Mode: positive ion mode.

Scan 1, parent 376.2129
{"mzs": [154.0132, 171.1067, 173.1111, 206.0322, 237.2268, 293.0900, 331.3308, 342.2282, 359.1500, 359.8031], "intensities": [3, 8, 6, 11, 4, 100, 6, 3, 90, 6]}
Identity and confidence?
Ion formula probably C21H31ClN3O+. This scan alone may not settle the call. Some main peaks are unassigned, so the spectrum may be mixed. Observed at 7.0 min.

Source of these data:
Species: Mus musculus
Mass spectrometer: LTQ Orbitrap Velos
Sample: material: brain cortex; method: LC-MS/MS lipidomics, positive mode, C18 150 mm; strain: C57BL/6J; time: 4 days; extract: MPLEx chloroform/methanol, lipid phase; treatment: mock (PBS)
Title: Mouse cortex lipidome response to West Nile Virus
